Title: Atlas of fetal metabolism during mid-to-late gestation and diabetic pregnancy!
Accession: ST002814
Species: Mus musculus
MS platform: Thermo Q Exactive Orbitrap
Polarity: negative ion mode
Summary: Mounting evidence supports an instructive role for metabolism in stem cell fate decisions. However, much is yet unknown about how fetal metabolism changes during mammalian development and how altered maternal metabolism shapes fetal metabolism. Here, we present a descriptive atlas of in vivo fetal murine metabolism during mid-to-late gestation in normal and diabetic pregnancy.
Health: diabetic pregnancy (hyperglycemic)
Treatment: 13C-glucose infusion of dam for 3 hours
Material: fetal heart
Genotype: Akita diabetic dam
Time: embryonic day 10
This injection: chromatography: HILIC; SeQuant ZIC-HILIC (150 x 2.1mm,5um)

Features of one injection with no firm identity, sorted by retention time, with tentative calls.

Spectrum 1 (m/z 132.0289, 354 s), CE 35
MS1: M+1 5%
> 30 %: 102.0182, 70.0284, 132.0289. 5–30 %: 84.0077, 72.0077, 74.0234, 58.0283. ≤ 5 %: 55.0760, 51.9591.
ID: Losses from the precursor: CH2O to 102.0182, C2H4O2 to 72.0077.

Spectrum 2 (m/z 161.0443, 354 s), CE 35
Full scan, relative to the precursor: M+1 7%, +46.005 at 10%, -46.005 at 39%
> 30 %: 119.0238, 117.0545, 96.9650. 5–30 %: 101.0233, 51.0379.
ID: Losses from the precursor: CO2 to 117.0545, C2H4O2 to 101.0233.

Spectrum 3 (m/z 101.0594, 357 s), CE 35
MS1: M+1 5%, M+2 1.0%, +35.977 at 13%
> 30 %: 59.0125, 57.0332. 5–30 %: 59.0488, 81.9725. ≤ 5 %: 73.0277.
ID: Losses from the precursor: C2H2O to 59.0488, C3H6 to 59.0125.

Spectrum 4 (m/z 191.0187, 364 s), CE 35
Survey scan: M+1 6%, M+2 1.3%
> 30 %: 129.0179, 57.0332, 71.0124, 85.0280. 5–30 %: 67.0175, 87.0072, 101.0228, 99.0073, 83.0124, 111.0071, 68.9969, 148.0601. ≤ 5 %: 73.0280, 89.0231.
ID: The ion is C6H7O7-.

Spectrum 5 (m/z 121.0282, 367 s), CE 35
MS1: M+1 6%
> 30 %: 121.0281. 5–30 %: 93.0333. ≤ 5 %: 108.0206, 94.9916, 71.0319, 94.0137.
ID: Losses from the precursor: CO to 93.0333. Small ions: 108.0206 C4H2N3O-.

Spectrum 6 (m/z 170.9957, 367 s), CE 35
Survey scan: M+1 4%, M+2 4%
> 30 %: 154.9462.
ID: Reads as inorganic or metal-containing ion.

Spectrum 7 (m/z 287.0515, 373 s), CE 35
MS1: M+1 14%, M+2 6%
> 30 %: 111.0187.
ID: Best ion formula, uncertain: C10H11N2O8-.
Candidates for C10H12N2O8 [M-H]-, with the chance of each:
  Orotidine, O=C(O)c1cc(=O)[nH]c(=O)n1C1OC(CO)C(O)C1O, p=0.42
  something else, p=0.58

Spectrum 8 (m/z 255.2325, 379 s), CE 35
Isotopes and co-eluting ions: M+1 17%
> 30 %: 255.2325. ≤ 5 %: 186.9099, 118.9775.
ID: Best ion formula, uncertain: C16H31O2-. A better scan would help confirm this.
